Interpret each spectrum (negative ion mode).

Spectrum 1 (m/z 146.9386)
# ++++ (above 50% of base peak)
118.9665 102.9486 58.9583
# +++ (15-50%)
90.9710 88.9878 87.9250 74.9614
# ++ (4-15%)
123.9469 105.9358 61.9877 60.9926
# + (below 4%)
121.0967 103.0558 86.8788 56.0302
Likely inorganic or metal-containing ion. (p = 0.80) The spectrum may be mixed. Retention 0.4 min. Collision energy 40.

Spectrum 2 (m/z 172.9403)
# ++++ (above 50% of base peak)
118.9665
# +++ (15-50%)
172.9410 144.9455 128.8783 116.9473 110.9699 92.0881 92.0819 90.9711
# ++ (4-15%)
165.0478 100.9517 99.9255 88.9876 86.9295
Likely inorganic or metal-containing ion. (p = 0.80). Retention 0.4 min. Collision energy 40.

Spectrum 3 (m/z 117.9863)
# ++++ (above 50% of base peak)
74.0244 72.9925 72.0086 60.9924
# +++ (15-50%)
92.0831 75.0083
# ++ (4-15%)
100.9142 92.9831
Ion formula C3HO5-; adduct and structure open. What was isolated is the M+1 isotope of that ion. The spectrum may be mixed. Retention 0.5 min. Collision energy 40.

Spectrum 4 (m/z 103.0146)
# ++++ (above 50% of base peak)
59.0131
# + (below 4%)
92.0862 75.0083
Best ion formula, uncertain: C2H3N2O3-. Another ion of the same compound would help confirm this. The spectrum may be mixed. Retention 0.5 min. Collision energy 40.

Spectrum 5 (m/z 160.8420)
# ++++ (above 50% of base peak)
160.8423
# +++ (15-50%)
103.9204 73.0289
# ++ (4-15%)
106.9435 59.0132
Likely inorganic or metal-containing ion. A better scan would help confirm this. (p = 0.78). Retention 0.4 min. Collision energy 40.

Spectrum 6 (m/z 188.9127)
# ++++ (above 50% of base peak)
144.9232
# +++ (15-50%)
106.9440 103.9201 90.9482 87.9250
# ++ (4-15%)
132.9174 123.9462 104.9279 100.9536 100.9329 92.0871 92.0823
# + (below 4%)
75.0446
Likely inorganic or metal-containing ion. (p = 0.80). Retention 0.4 min. Collision energy 40.

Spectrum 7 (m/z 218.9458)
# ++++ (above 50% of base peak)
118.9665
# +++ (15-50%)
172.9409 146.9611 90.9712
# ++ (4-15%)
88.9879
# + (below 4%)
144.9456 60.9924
Likely inorganic or metal-containing ion. (p = 0.80). Retention 0.4 min. Collision energy 40.

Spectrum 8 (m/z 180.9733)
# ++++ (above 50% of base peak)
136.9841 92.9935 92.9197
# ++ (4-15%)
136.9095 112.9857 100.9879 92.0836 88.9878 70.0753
Likely inorganic or metal-containing ion. (p = 0.80). Retention 0.5 min. Collision energy 40.

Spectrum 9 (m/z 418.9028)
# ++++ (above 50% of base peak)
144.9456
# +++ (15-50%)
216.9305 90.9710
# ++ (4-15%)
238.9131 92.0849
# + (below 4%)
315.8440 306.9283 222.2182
Likely inorganic or metal-containing ion. (p = 0.80). Retention 0.4 min. Collision energy 40.

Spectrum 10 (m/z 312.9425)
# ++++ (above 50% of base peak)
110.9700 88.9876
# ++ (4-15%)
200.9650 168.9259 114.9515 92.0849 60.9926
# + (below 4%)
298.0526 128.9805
Likely inorganic or metal-containing ion. (p = 0.80). Retention 0.4 min. Collision energy 40.

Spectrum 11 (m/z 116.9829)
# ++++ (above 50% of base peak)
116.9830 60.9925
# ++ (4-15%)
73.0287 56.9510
Likely formula C3H2O5 ([M-H]-, ion C3HO5-). (p = 0.78). Retention 0.4 min. Collision energy 40.
Peaks: m/z 60.9925 CHO3- (C2O2 lost); m/z 116.9830 precursor
Candidates for C3H2O5 [M-H]-, with the chance of each: Mesoxalic acid, O=C(O)C(=O)C(=O)O 13%; none of these 87%

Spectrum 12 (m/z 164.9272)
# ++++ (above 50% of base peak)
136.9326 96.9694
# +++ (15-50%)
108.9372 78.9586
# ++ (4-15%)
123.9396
Likely inorganic or metal-containing ion. (p = 0.80). Retention 0.4 min. Collision energy 40.

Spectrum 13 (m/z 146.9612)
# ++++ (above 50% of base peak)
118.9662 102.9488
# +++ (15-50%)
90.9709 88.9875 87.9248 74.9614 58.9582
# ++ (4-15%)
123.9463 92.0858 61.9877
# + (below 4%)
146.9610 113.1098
Likely inorganic or metal-containing ion. (p = 0.80) The spectrum may be mixed. Retention 0.4 min. Collision energy 40.

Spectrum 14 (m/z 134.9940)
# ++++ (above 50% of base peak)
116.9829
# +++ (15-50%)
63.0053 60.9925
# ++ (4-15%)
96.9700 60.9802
Best ion formula, uncertain: C3H3O6-. (p = 0.51). Retention 0.5 min. Collision energy 40.
Peaks: m/z 60.9925 CHO3- (C2H2O3 lost); m/z 116.9829 C3HO5- (H2O lost)

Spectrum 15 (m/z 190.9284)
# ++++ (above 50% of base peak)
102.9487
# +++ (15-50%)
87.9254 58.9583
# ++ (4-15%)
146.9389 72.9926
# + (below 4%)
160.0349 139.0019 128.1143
Likely inorganic or metal-containing ion. (p = 0.80). Retention 0.4 min. Collision energy 40.

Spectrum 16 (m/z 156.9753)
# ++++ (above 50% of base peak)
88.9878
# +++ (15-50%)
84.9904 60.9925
Reads as magnesium adduct ion (MgC5H2O3Na-). (p = 0.51). Retention 0.4 min. Collision energy 40.

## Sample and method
Organism: Canis lupus familiaris
Mass spectrometer: Thermo Q Exactive Orbitrap
Preparation in this study: Serum (100 µL) precipitated with 8:1:1 acetonitrile:methanol:acetone, dried, reconstituted in 0.1% formic acid; reversed-phase C18-PFP UHPLC, Q Exactive Orbitrap, positive and negative ESI separate injections.
Material: serum
This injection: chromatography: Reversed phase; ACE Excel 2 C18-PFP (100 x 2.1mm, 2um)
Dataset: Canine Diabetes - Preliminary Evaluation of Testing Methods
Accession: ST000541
